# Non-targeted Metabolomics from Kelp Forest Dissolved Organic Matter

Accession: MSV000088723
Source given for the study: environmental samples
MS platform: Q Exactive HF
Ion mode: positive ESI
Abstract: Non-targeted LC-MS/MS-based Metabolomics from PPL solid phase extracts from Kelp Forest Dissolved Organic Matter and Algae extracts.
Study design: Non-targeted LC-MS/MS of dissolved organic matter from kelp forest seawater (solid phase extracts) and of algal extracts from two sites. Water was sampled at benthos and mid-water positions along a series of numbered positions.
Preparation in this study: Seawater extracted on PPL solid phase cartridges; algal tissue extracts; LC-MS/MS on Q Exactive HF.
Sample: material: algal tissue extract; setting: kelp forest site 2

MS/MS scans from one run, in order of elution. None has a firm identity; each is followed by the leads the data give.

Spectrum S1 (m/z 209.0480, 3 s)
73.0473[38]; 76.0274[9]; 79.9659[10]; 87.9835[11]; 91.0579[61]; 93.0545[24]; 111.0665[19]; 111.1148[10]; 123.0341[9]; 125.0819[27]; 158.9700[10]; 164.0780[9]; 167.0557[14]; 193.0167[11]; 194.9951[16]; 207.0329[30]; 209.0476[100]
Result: Likely metal adduct ion. (p = 0.97)

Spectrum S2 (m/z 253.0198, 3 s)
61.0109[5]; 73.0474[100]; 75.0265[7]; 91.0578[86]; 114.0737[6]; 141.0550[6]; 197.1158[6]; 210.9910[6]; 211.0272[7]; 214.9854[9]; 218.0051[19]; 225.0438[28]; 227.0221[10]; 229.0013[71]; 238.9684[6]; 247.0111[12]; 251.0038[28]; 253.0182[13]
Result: Reads as iron adduct ion (FeC7H17O4S+). (p = 0.92)

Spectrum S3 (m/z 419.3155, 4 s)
54.0310[2]; 57.0706[45] [C4H9+]; 71.0861[100] [C5H11+]; 85.1016[46] [C6H13+]; 148.0012[3]; 148.1300[3]; 149.0235[73] [C8H5O3+]; 159.0438[3]; 221.0168[5]; 238.2179[3]; 266.0608[2]; 385.0672[3]
Result: Ion C26H43O4+, likely [M+H]+ of C26H42O4; structure open. Class: Benzene and substituted derivatives. (p = 0.97).
Possible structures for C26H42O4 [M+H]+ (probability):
Diisononyl phthalate, CC(C)CCCCCCOC(=O)c1ccccc1C(=O)OCCCCCCC(C)C, p=0.30
Bis(3,5,5-trimethylhexyl) phthalate, CC(CCOC(=O)c1ccccc1C(=O)OCCC(C)CC(C)(C)C)CC(C)(C)C, p=0.05
bis(2,4-dimethylheptyl) benzene-1,2-dicarboxylate, CCCC(C)CC(C)COC(=O)c1ccccc1C(=O)OCC(C)CC(C)CCC, p=0.03
other, p=0.62

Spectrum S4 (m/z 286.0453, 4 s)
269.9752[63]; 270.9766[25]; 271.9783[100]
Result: Likely inorganic or metal-containing ion. This scan alone may not settle the call. (p = 0.78)

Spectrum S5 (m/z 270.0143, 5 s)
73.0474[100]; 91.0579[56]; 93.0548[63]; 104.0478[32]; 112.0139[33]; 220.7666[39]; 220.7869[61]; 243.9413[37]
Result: Likely siloxane background ion. This scan alone may not settle the call. (p = 0.93)

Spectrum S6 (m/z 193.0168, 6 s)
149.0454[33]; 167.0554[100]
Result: Likely siloxane background ion. This scan alone may not settle the call. (p = 0.93)

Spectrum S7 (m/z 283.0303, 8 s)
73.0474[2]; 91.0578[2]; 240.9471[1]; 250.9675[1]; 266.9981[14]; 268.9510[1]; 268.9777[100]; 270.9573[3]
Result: Likely inorganic or metal-containing ion. (p = 0.80)

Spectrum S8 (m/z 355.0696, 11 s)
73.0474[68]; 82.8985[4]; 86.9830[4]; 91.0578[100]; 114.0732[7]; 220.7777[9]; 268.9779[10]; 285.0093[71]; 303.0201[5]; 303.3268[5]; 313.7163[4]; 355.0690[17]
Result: Likely siloxane background ion. (p = 0.95)

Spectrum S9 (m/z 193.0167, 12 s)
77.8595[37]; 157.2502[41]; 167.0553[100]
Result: Likely siloxane background ion. This scan alone may not settle the call. (p = 0.93)

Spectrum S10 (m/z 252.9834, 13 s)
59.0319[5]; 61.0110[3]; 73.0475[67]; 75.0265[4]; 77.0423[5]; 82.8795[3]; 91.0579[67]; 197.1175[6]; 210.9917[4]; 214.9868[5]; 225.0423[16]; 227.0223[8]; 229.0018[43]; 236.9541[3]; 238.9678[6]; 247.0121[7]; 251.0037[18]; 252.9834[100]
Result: Likely metal adduct ion. (p = 0.91)

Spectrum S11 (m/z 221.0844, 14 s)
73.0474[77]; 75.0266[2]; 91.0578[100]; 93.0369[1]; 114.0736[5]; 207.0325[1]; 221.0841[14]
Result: Likely metal adduct ion. (p = 0.97)

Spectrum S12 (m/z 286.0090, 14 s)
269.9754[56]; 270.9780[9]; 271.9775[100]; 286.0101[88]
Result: Likely inorganic or metal-containing ion. This scan alone may not settle the call. (p = 0.78)

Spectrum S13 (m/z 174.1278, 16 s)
75.0265[5]; 88.0221[18]; 93.0372[4]; 114.9085[4]; 118.0658[5] [C8H8N+ (C4H8 lost)]; 132.0812[22] [C9H10N+ (C3H6 lost)]; 144.0803[4] [C10H10N+ (C2H6 lost)]; 145.0889[4] [C10H11N+•]; 158.0968[5] [C11H12N+ (CH4 lost)]; 159.1046[9] [C11H13N+•]; 167.0558[17]; 174.1278[100] [C12H16N+ precursor]
Result: [M+H]+ of C12H15N; a weak lead is 2,2,4-Trimethyl-1,2-dihydroquinoline, CC1=CC(C)(C)Nc2ccccc21 or something close to it. (p = 0.70).
Possible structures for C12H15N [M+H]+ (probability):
2,2,4-Trimethyl-1,2-dihydroquinoline, CC1=CC(C)(C)Nc2ccccc21, p=0.41
other, p=0.59

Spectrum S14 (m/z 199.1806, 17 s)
55.9350[3]; 72.0450[6] [C3H6NO+ (C8H17N lost)]; 74.0970[100] [C4H12N+ (C7H11NO lost)]; 83.0860[8] [C6H11+ (C5H12N2O lost)]; 100.0761[33] [C5H10NO+ (C6H13N lost)]; 117.1020[4]; 128.9510[2]; 141.1386[25] [C8H17N2+ (C3H6O lost)]; 155.0137[6]; 170.1778[31]; 172.0064[3]; 173.0245[2]; 174.0209[4]; 174.9878[2]; 176.9329[2]; 193.9480[6]; 194.9437[17]; 199.1808[24] [C11H23N2O+ precursor]
Result: Ion C11H23N2O+, likely [M+H]+ of C11H22N2O; structure open. (p = 0.81).
Possible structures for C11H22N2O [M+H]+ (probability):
3-cyclohexyl-1,1-diethylurea, CCN(CC)C(=O)NC1CCCCC1, p=0.36
other, p=0.64

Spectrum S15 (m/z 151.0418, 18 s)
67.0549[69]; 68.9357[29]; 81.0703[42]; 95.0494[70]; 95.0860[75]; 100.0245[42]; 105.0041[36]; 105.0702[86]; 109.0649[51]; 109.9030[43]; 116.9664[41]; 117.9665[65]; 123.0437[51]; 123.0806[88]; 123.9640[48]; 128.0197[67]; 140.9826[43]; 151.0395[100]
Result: Ion formula probably C8H7O3+. Much of the strong signal is not assigned to this ion.

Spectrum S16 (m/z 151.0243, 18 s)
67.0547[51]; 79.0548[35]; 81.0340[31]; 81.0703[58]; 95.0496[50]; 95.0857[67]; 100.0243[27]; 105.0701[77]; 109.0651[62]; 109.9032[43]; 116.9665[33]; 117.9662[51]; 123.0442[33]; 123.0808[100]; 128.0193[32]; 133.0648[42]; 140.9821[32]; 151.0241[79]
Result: By mass alone: 81.0340 C5H5O+.

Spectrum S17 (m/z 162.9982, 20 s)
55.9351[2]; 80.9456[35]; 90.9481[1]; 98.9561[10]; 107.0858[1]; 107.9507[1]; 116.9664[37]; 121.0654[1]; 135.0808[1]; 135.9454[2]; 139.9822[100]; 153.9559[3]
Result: Likely inorganic or metal-containing ion. (p = 0.80)

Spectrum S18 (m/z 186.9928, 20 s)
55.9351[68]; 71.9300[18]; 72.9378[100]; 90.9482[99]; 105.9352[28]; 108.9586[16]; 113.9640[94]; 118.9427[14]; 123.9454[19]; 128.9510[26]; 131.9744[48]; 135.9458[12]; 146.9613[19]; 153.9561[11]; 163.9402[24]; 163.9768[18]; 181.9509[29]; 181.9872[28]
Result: Likely inorganic or metal-containing ion. (p = 0.80)

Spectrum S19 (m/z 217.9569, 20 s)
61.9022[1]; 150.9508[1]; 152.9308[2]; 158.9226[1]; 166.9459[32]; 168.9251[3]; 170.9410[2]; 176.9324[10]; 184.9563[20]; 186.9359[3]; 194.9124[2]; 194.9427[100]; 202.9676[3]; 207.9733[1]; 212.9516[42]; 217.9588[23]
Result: Likely inorganic or metal-containing ion. (p = 0.80)

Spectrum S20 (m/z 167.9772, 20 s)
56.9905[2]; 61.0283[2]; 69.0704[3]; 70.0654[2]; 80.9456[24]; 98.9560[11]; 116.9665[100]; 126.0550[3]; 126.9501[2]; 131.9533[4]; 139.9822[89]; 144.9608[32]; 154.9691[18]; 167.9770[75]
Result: Likely inorganic or metal-containing ion. (p = 0.80)

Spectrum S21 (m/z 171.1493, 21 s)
55.0549[10] [C4H7+ (C5H12N2O lost)]; 57.0341[3]; 69.0704[4]; 72.0450[85] [C3H6NO+ (C6H13N lost)]; 83.0497[3]; 83.0861[25] [C6H11+ (C3H8N2O lost)]; 89.0714[100] [C3H9N2O+ (C6H10 lost)]; 89.9402[3]; 95.0857[3]; 97.0650[2]; 111.0443[4]; 116.9660[4]; 125.0959[2]; 125.9612[3]; 130.9663[4]; 144.9610[2]; 148.9771[14]; 171.1493[88] [C9H19N2O+ precursor]
Result: Ion C9H19N2O+, likely [M+H]+ of C9H18N2O; structure open. (p = 0.88).
Possible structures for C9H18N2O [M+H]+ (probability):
3-Cyclohexyl-1,1-dimethylurea, CN(C)C(=O)NC1CCCCC1, p=0.14
other, p=0.86

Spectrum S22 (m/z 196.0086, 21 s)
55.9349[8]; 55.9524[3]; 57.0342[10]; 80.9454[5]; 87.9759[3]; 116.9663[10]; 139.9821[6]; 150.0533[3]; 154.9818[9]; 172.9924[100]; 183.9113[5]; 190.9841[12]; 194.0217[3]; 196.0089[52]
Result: Likely inorganic or metal-containing ion. (p = 0.80)

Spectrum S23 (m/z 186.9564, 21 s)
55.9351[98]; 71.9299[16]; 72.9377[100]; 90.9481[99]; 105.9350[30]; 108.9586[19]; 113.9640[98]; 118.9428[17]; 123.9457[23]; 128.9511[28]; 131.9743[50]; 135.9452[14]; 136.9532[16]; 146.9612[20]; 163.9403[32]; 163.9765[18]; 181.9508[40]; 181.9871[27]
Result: Likely inorganic or metal-containing ion. (p = 0.80)

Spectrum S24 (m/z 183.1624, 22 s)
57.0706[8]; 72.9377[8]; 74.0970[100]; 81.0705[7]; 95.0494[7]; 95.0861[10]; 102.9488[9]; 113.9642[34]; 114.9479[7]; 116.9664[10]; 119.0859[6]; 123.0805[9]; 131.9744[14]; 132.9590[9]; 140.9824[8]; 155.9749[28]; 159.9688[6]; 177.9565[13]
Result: By mass alone: 74.0970 C4H12N+.

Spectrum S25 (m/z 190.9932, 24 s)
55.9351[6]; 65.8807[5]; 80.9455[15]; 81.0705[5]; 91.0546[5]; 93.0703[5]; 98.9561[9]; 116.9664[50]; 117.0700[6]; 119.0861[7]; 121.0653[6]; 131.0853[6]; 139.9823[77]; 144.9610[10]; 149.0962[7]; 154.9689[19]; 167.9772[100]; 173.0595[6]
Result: Likely inorganic or metal-containing ion. (p = 0.80)
